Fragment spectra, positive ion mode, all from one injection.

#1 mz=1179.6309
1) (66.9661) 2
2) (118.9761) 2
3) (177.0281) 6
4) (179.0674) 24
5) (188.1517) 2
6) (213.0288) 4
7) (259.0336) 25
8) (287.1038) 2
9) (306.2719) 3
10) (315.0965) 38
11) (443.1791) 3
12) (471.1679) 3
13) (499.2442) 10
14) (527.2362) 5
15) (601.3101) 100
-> Tentative composition C56H102NaO20P2+. This ion alone may not settle the call. Much of the strong signal is not assigned to this ion. Elutes at 486 s.

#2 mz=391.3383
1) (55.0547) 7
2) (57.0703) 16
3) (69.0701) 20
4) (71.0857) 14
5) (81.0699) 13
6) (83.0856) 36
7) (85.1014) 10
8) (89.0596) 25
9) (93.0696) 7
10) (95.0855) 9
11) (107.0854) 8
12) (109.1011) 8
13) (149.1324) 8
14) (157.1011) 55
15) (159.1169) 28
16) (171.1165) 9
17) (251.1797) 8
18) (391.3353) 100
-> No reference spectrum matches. No formula scored well. Small ions: 171.1165 C13H15+, 159.1169 C12H15+, 157.1011 C12H13+, 149.1324 C11H17+, 109.1011 C8H13+, 107.0854 C8H11+, 95.0855 C7H11+, 93.0696 C7H9+, 89.0596 C4H9O2+, 85.1014 C6H13+, 83.0856 C6H11+, 81.0699 C6H9+, 71.0857 C5H11+, 69.0701 C5H9+, 57.0703 C4H9+. Elutes at 481 s.

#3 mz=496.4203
1) (57.0703) 29 (C4H9+)
2) (59.0495) 18 (C3H7O+)
3) (71.0858) 32 (C5H11+)
4) (73.0651) 5 (C4H9O+)
5) (83.0856) 5 (C6H11+)
6) (85.1012) 22 (C6H13+)
7) (89.0597) 100
8) (97.1012) 5 (C7H13+)
9) (103.0753) 23 (C5H11O2+)
10) (133.0858) 48
11) (147.1013) 9 (C7H15O3+)
12) (177.1120) 16
13) (283.1748) 10 (C12H27O7+)
14) (297.1910) 5 (C13H29O7+)
15) (366.1971) 15
16) (394.1909) 5
17) (441.2104) 5
18) (479.3976) 8
-> Tentatively 3,6,9,12,15,18-Hexaoxadotriacontan-1-ol, CCCCCCCCCCCCCCOCCOCCOCCOCCOCCOCCO or a related isomer (C26H54O7, [M+NH4]+). Class: Organooxygen compounds. Estimated probability 0.56. Elutes at 475 s.
Ranked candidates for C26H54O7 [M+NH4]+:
- 0.56 3,6,9,12,15,18-Hexaoxadotriacontan-1-ol, CCCCCCCCCCCCCCOCCOCCOCCOCCOCCOCCO
- 0.44 something else

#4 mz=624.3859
1) (57.0704) 5 (C4H9+)
2) (81.0695) 5 (C6H9+)
3) (83.0855) 5 (C6H11+)
4) (89.0597) 6 (C4H9O2+)
5) (152.9947) 10 (C3H6O5P+)
6) (162.9790) 14 (C4H4O5P+)
7) (180.9895) 98 (C4H6O6P+)
8) (216.9897) 6 (C7H6O6P+)
9) (219.0054) 12 (C7H8O6P+)
10) (234.9998) 37 (C7H8O7P+)
11) (237.0528) 12 (C8H14O6P+)
12) (244.9850) 14 (C8H6O7P+)
13) (262.9950) 100 (C8H8O8P+)
14) (275.0684) 5 (C11H16O6P+)
15) (293.1137) 8 (C12H22O6P+)
16) (319.0579) 18 (C12H16O8P+)
17) (375.1191) 12
18) (449.1927) 18
-> Tentative composition C30H59NO10P+. Estimated probability 0.67. Elutes at 484 s.

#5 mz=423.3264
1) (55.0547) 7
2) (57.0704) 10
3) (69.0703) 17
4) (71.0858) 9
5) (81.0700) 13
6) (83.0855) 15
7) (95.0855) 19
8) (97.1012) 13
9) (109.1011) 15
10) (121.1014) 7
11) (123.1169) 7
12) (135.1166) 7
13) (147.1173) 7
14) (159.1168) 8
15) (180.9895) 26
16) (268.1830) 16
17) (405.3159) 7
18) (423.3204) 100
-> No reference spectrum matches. No formula scored well. Losses from the precursor: H2O to 405.3159. Small ions: 159.1168 C12H15+, 135.1166 C10H15+, 123.1169 C9H15+, 109.1011 C8H13+, 97.1012 C7H13+, 95.0855 C7H11+, 83.0855 C6H11+, 81.0700 C6H9+, 71.0858 C5H11+, 69.0703 C5H9+. Elutes at 485 s.

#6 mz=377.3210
1) (57.0703) 5 (C4H9+)
2) (69.0701) 5 (C5H9+)
3) (71.0857) 6 (C5H11+)
4) (83.0855) 3 (C6H11+)
5) (89.0598) 4
6) (95.0856) 4 (C7H11+)
7) (109.1012) 3 (C8H13+)
8) (157.1010) 19 (C12H13+)
9) (183.1168) 4 (C14H15+)
10) (195.1166) 13 (C15H15+)
11) (197.1321) 5 (C15H17+)
12) (209.1321) 13 (C16H17+)
13) (211.1479) 7 (C16H19+)
14) (223.1481) 13 (C17H19+)
15) (237.1628) 4 (C18H21+)
16) (250.1716) 6 (C19H22+•)
17) (251.1785) 7 (C19H23+)
18) (377.3203) 100 (C28H41+ precursor)
-> C28H41+; most likely C28H44O2 as [M+H-2H2O]+. No structure assigned. Estimated probability 0.73. Elutes at 482 s.

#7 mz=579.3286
1) (55.0183) 5 (C3H3O+)
2) (145.0047) 8 (C5H6O3P+)
3) (152.9946) 19 (C3H6O5P+)
4) (162.9789) 19 (C4H4O5P+)
5) (180.9894) 93 (C4H6O6P+)
6) (191.0100) 7 (C6H8O5P+)
7) (207.0051) 5 (C6H8O6P+)
8) (216.9894) 11 (C7H6O6P+)
9) (219.0052) 16 (C7H8O6P+)
10) (235.0000) 54 (C7H8O7P+)
11) (237.0520) 15 (C8H14O6P+)
12) (244.9843) 20 (C8H6O7P+)
13) (262.9949) 100 (C8H8O8P+)
14) (293.1144) 5 (C12H22O6P+)
15) (319.0573) 18
16) (375.1199) 8
17) (393.1304) 6 (C16H26O9P+)
18) (449.1927) 8 (C20H34O9P+)
-> C28H52O10P+; most likely C28H51O10P as [M+H]+. No structure assigned. Estimated probability 0.86. Elutes at 483 s.
Ranked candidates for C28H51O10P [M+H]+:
- 0.18 CCCCOC(=O)CC(C(=O)OCCCC)P(=O)(OCCCC)C(CC(=O)OCCCC)C(=O)OCCCC (in silico)
- 0.82 something else

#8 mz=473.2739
1) (57.0703) 25 (C4H9+)
2) (69.0337) 14 (C4H5O+)
3) (113.0232) 100 (C5H5O3+)
4) (157.0133) 4 (C6H5O5+)
5) (159.0286) 19 (C6H7O5+)
6) (166.9973) 4
7) (169.0857) 26 (C9H13O3+)
8) (175.0235) 2
9) (185.0078) 9 (C7H5O6+)
10) (194.9922) 4
11) (203.0183) 24 (C7H7O7+)
12) (213.0028) 3
13) (213.0754) 2
14) (231.0134) 28 (C8H7O8+)
15) (259.0810) 10 (C11H15O7+)
16) (287.0758) 5 (C12H15O8+)
17) (315.1432) 14 (C15H23O7+)
18) (371.2065) 3
-> C24H41O9+; most likely C24H40O9 as [M+H]+. No structure assigned. Class: Carboxylic acids and derivatives. Estimated probability 0.82. Elutes at 472 s.
Ranked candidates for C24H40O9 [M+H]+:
- 0.15 tetrabutyl oxolane-2,3,4,5-tetracarboxylate, CCCCOC(=O)C1OC(C(=O)OCCCC)C(C(=O)OCCCC)C1C(=O)OCCCC
- 0.13 tetrakis(2-methylpropyl) oxolane-2,3,4,5-tetracarboxylate, CC(C)COC(=O)C1OC(C(=O)OCC(C)C)C(C(=O)OCC(C)C)C1C(=O)OCC(C)C
- 0.72 something else

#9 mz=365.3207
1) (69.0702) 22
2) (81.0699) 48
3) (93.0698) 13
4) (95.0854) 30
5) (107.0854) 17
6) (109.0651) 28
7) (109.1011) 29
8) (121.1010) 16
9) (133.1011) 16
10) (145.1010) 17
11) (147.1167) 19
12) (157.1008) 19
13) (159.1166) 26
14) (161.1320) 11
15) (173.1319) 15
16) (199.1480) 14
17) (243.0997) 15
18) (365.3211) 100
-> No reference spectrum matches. No formula scored well. Small ions: 173.1319 C13H17+, 161.1320 C12H17+, 159.1166 C12H15+, 157.1008 C12H13+, 147.1167 C11H15+, 145.1010 C11H13+, 109.1011 C8H13+, 109.0651 C7H9O+, 107.0854 C8H11+, 95.0854 C7H11+, 93.0698 C7H9+, 81.0699 C6H9+, 69.0702 C5H9+. Elutes at 487 s.

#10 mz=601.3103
1) (177.0284) 19 (C4H11NaO4P+)
2) (179.0677) 66 (C8H12NaO3+)
3) (213.0283) 17 (C7H11NaO4P+)
4) (215.0440) 6 (C7H13NaO4P+)
5) (231.0389) 4 (C7H13NaO5P+)
6) (233.0910) 5 (C8H19NaO4P+)
7) (241.0238) 5 (C8H11NaO5P+)
8) (259.0340) 73 (C8H13NaO6P+)
9) (287.1010) 8 (C11H21NaO5P+)
10) (315.0963) 98 (C12H21NaO6P+)
11) (369.1082) 6
12) (443.1798) 11 (C19H33NaO8P+)
13) (471.1729) 11
14) (499.2435) 30
15) (501.2613) 4 (C25H42O8P+)
16) (527.2375) 23 (C24H41NaO9P+ (C4H10O lost))
17) (545.2466) 12 (C24H43NaO10P+ (C4H8 lost))
18) (601.3104) 100 (C28H51NaO10P+ precursor)
-> C28H51NaO10P+; most likely C28H51O10P as [M+Na]+. No structure assigned. Estimated probability 0.82. Elutes at 483 s.

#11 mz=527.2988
1) (53.0082) 4
2) (57.0702) 10 (C4H9+)
3) (71.0859) 7 (C5H11+)
4) (81.0701) 5 (C6H9+)
5) (83.0492) 19 (C5H7O+)
6) (89.0595) 15
7) (93.0693) 4
8) (95.0856) 5 (C7H11+)
9) (109.1016) 5 (C8H13+)
10) (133.0865) 8
11) (149.0592) 17 (C9H9O2+)
12) (163.1116) 100 (C11H15O+)
13) (177.1116) 5
14) (239.0547) 5 (C11H11O6+)
15) (255.1217) 4 (C13H19O5+)
16) (365.1971) 6
17) (386.2527) 4
18) (527.2974) 22 (C29H44NaO7+ precursor)
-> Tentative composition C29H44NaO7+. This scan alone may not settle the call. Estimated probability 0.61. Elutes at 480 s.

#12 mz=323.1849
1) (69.0700) 6 (C5H9+)
2) (71.0495) 8 (C4H7O+)
3) (81.0699) 8 (C6H9+)
4) (83.0491) 13 (C5H7O+)
5) (93.0698) 9 (C7H9+)
6) (95.0854) 8 (C7H11+)
7) (101.0597) 7 (C5H9O2+)
8) (107.0490) 7 (C7H7O+)
9) (107.0851) 7 (C8H11+)
10) (109.1009) 7 (C8H13+)
11) (125.0958) 7 (C8H13O+)
12) (149.0596) 12 (C9H9O2+)
13) (151.1116) 11 (C10H15O+)
14) (161.0809) 12 (C7H13O4+)
15) (163.1116) 100 (C11H15O+)
16) (267.1233) 7 (C14H19O5+ (C4H8 lost))
17) (277.2156) 18
18) (323.1850) 58 (C18H27O5+ precursor)
-> Tentative composition C18H27O5+. The call may need more than this one scan. Estimated probability 0.60. Elutes at 480 s.

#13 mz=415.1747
1) (55.0547) 2
2) (57.0704) 1
3) (69.0700) 1
4) (83.0492) 27 (C5H7O+)
5) (95.0853) 2
6) (97.1011) 1
7) (107.0490) 100 (C7H7O+)
8) (107.0855) 1
9) (119.0854) 9 (C9H11+)
10) (121.0646) 4 (C8H9O+)
11) (145.1011) 1
12) (149.0599) 2
13) (159.0803) 7 (C11H11O+)
14) (201.0911) 1
15) (249.1119) 1
16) (309.1329) 3
17) (397.3090) 2
18) (415.1747) 19 (C23H27O7+ precursor)
-> Tentative composition C23H27O7+. This scan alone may not settle the call. Estimated probability 0.75. Elutes at 478 s.

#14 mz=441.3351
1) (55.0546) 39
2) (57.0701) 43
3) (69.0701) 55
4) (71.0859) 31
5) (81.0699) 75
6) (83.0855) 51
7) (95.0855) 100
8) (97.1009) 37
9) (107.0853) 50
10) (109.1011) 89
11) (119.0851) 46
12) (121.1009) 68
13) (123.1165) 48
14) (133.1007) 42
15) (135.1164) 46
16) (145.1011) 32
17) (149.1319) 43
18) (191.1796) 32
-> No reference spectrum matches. Candidate ion formulas, none certain: C29H45O3+ 0.59. Assuming C29H45O3+: peaks explained: 191.1796 C14H23+, 149.1319 C11H17+, 145.1011 C11H13+, 135.1164 C10H15+, 123.1165 C9H15+, 119.0851 C9H11+, 109.1011 C8H13+, 107.0853 C8H11+, 97.1009 C7H13+, 95.0855 C7H11+, 83.0855 C6H11+, 81.0699 C6H9+, 71.0859 C5H11+, 69.0701 C5H9+, 57.0701 C4H9+, 55.0546 C4H7+. Elutes at 490 s.

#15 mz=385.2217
1) (69.0701) 29 (C5H9+)
2) (81.0699) 47 (C6H9+)
3) (95.0854) 61 (C7H11+)
4) (107.0854) 29 (C8H11+)
5) (109.1011) 71 (C8H13+)
6) (121.1010) 40
7) (127.0387) 23 (C6H7O3+)
8) (133.1010) 26
9) (135.1166) 53 (C10H15+)
10) (147.1166) 31 (C11H15+)
11) (149.1324) 48 (C11H17+)
12) (159.1165) 24 (C12H15+)
13) (161.1322) 31 (C12H17+)
14) (163.1480) 28 (C12H19+)
15) (189.1635) 23 (C14H21+)
16) (199.0234) 38 (C8H7O6+)
17) (203.1792) 32 (C15H23+)
18) (367.3355) 100
-> C20H33O7+; most likely C20H32O7 as [M+H]+. No structure assigned. This scan alone may not settle the call. Estimated probability 0.77. Elutes at 485 s.

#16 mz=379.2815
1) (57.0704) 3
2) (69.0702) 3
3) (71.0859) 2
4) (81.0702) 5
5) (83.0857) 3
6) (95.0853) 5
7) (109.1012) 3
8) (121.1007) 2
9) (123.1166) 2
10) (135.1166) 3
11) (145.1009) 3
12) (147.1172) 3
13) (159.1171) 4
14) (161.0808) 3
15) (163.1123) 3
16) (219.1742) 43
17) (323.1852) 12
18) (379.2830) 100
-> The ion is C21H40NaO4+. This scan alone may not settle the call. Elutes at 478 s.

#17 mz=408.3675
1) (57.0703) 46 (C4H9+)
2) (58.9140) 4
3) (59.0495) 70 (C3H7O+)
4) (69.0702) 7 (C5H9+)
5) (71.0857) 41 (C5H11+)
6) (81.0700) 6 (C6H9+)
7) (83.0857) 11 (C6H11+)
8) (85.1013) 33 (C6H13+)
9) (89.0597) 50
10) (91.8705) 9
11) (95.0855) 10 (C7H11+)
12) (103.0753) 100 (C5H11O2+)
13) (121.0870) 6
14) (133.0860) 27
15) (147.1012) 21 (C7H15O3+)
16) (192.1832) 6
17) (209.1384) 51 (C9H21O5+)
18) (222.0143) 6
-> Tentatively 1-[2-[2-[2-(2-methoxyethoxy)ethoxy]ethoxy]ethoxy]tridecane, CCCCCCCCCCCCCOCCOCCOCCOCCOC or a related isomer (C22H46O5, [M+NH4]+). Class: Organooxygen compounds. Estimated probability 0.68. Elutes at 485 s.
Ranked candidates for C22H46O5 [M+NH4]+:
- 0.68 1-[2-[2-[2-(2-methoxyethoxy)ethoxy]ethoxy]ethoxy]tridecane, CCCCCCCCCCCCCOCCOCCOCCOCCOC
- 0.05 2-[2-[2-(2-tetradecoxyethoxy)ethoxy]ethoxy]ethanol, CCCCCCCCCCCCCCOCCOCCOCCOCCO
- 0.27 something else

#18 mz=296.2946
1) (55.0547) 8 (C4H7+)
2) (57.0704) 19 (C4H9+)
3) (58.0291) 22 (C2H4NO+)
4) (67.0543) 9 (C5H7+)
5) (69.0702) 19 (C5H9+)
6) (71.0858) 19 (C5H11+)
7) (81.0699) 11 (C6H9+)
8) (83.0855) 19 (C6H11+)
9) (85.1014) 9 (C6H13+)
10) (93.0697) 10 (C7H9+)
11) (95.0854) 15 (C7H11+)
12) (97.1010) 9 (C7H13+)
13) (100.0758) 12 (C5H10NO+)
14) (114.0911) 17 (C6H12NO+)
15) (121.1010) 10
16) (128.1064) 12 (C7H14NO+)
17) (149.1325) 8 (C11H17+)
18) (296.2950) 100 (C19H38NO+ precursor)
-> Tentatively the lipid FA 18:1 amide of methylamine (C19H37NO, [M+H]+). Estimated probability 0.54. Elutes at 488 s.

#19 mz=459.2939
1) (57.0703) 9 (C4H9+)
2) (81.0697) 14 (C6H9+)
3) (93.0698) 12 (C7H9+)
4) (95.0857) 17 (C7H11+)
5) (109.1010) 14 (C8H13+)
6) (119.0855) 8 (C9H11+)
7) (123.1168) 9 (C9H15+)
8) (124.0389) 10
9) (127.0391) 41 (C6H7O3+)
10) (147.1161) 10 (C11H15+)
11) (149.1330) 10 (C11H17+)
12) (153.0181) 10 (C7H5O4+)
13) (171.0285) 13 (C7H7O5+)
14) (198.0747) 9
15) (199.0233) 100 (C8H7O6+)
16) (217.0345) 23 (C8H9O7+)
17) (273.0962) 11 (C12H17O7+)
18) (459.2909) 9 (C24H43O8+ precursor)
-> C24H43O8+; most likely C24H42O8 as [M+H]+. No structure assigned. Class: Carboxylic acids and derivatives. Estimated probability 0.90. Elutes at 486 s.
Ranked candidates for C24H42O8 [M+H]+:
- 0.05 tetrabutyl butane-1,2,3,4-tetracarboxylate, CCCCOC(=O)CC(C(=O)OCCCC)C(CC(=O)OCCCC)C(=O)OCCCC
- 0.05 tetrakis(2-methylpropyl) butane-1,2,3,4-tetracarboxylate, CC(C)COC(=O)CC(C(=O)OCC(C)C)C(CC(=O)OCC(C)C)C(=O)OCC(C)C
- 0.90 something else

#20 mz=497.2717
1) (57.0704) 32 (C4H9+)
2) (59.0497) 16 (C3H7O+)
3) (71.0857) 27 (C5H11+)
4) (81.0699) 9 (C6H9+)
5) (85.1011) 23 (C6H13+)
6) (89.0597) 79 (C4H9O2+)
7) (90.0630) 7
8) (95.0855) 8 (C7H11+)
9) (103.0754) 20 (C5H11O2+)
10) (109.1010) 6 (C8H13+)
11) (133.0858) 35
12) (134.0889) 6
13) (139.0753) 8 (C8H11O2+)
14) (147.1008) 8 (C7H15O3+)
15) (177.1121) 12 (C8H17O4+)
16) (385.1478) 18
17) (441.2096) 26 (C20H34NaO9+ (C4H8 lost))
18) (497.2715) 100 (C24H42NaO9+ precursor)
-> C24H42NaO9+; most likely C24H42O9 as [M+Na]+. No structure assigned. This scan alone may not settle the call. Estimated probability 0.86. Elutes at 476 s.

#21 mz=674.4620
1) (71.0493) 3
2) (83.0492) 14 (C5H7O+)
3) (101.0597) 7 (C5H9O2+)
4) (107.0490) 15 (C7H7O+ hydroxybenzyl)
5) (149.0595) 13 (C9H9O2+)
6) (159.0806) 3
7) (161.0807) 6 (C7H13O4+)
8) (163.1115) 31 (C11H15O+)
9) (205.1219) 3
10) (219.1742) 16 (C15H23O+)
11) (267.1224) 100 (C14H19O5+)
12) (323.1849) 83 (C18H27O5+)
13) (379.2483) 3
14) (415.1745) 25
15) (433.1851) 15 (C23H29O8+)
16) (471.2366) 17
17) (489.2478) 8 (C27H37O8+)
18) (527.2990) 14
-> [M+NH4]+ of C39H60O8, probably CC(C)(C)c1cc(CCC(=O)OCC(CO)(CO)COC(=O)CCc2cc(C(C)(C)C)c(O)c(C(C)(C)C)c2)cc(C(C)(C)C)c1O. Class: Benzene and substituted derivatives. Estimated probability 0.77. Elutes at 477 s.
Ranked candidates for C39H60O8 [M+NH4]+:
- 0.77 CC(C)(C)c1cc(CCC(=O)OCC(CO)(CO)COC(=O)CCc2cc(C(C)(C)C)c(O)c(C(C)(C)C)c2)cc(C(C)(C)C)c1O
- 0.23 something else

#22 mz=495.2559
1) (57.0703) 4 (C4H9+)
2) (67.0546) 3 (C5H7+)
3) (71.0858) 4 (C5H11+)
4) (81.0700) 3 (C6H9+)
5) (95.0852) 5 (C7H11+)
6) (109.1009) 6 (C8H13+)
7) (121.1014) 3
8) (211.0942) 11 (C9H16NaO4+)
9) (219.0643) 3 (C12H11O4+)
10) (235.0591) 3 (C12H11O5+)
11) (263.0548) 2 (C13H11O6+)
12) (285.2410) 6
13) (309.0610) 6
14) (327.0651) 5
15) (369.2374) 2
16) (383.1310) 20 (C16H24NaO9+)
17) (439.1930) 35 (C20H32NaO9+ (C4H8 lost))
18) (495.2555) 100 (C24H40NaO9+ precursor)
-> C24H40NaO9+; most likely C24H40O9 as [M+Na]+. No structure assigned. This ion alone may not settle the call. Estimated probability 0.77. Elutes at 468 s.

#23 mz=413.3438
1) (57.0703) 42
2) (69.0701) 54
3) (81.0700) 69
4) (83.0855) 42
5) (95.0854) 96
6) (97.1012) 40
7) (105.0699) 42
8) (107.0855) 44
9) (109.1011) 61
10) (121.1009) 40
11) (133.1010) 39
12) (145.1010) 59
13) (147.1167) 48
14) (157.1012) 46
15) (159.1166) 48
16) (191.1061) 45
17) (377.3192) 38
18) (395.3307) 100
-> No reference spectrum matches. No formula scored well. Small ions: 159.1166 C12H15+, 157.1012 C12H13+, 147.1167 C11H15+, 145.1010 C11H13+, 109.1011 C8H13+, 107.0855 C8H11+, 105.0699 C8H9+, 97.1012 C7H13+, 95.0854 C7H11+, 83.0855 C6H11+, 81.0700 C6H9+, 69.0701 C5H9+, 57.0703 C4H9+. Elutes at 483 s.

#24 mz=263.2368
1) (67.0544) 31 (C5H7+)
2) (69.0702) 18 (C5H9+)
3) (81.0700) 63 (C6H9+)
4) (93.0698) 18 (C7H9+)
5) (95.0854) 55 (C7H11+)
6) (105.0697) 13 (C8H9+)
7) (107.0855) 18 (C8H11+)
8) (109.1011) 41 (C8H13+)
9) (119.0854) 17 (C9H11+)
10) (121.1012) 23
11) (123.1169) 21 (C9H15+)
12) (133.1009) 28
13) (135.1166) 14 (C10H15+)
14) (137.1323) 14 (C10H17+)
15) (149.1323) 15 (C11H17+)
16) (161.1322) 17 (C12H17+)
17) (245.2262) 63 (C18H29+ (H2O lost))
18) (263.2370) 100 (C18H31O+ precursor)
-> The ion is C18H31O+. Class: Fatty Acyls. Estimated probability 1.00. Elutes at 482 s.

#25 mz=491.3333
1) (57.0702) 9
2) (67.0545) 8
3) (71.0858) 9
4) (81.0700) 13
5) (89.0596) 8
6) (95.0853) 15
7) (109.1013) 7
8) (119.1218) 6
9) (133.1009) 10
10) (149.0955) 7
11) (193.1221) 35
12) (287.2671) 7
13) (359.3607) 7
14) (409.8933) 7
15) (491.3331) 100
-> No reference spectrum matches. No formula scored well. Small ions: 149.0955 C10H13O+, 109.1013 C8H13+, 95.0853 C7H11+, 89.0596 C4H9O2+, 81.0700 C6H9+, 71.0858 C5H11+, 67.0545 C5H7+, 57.0702 C4H9+. Elutes at 486 s.

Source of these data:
Source given for the study: environmental samples
Instrument: Q Exactive
Study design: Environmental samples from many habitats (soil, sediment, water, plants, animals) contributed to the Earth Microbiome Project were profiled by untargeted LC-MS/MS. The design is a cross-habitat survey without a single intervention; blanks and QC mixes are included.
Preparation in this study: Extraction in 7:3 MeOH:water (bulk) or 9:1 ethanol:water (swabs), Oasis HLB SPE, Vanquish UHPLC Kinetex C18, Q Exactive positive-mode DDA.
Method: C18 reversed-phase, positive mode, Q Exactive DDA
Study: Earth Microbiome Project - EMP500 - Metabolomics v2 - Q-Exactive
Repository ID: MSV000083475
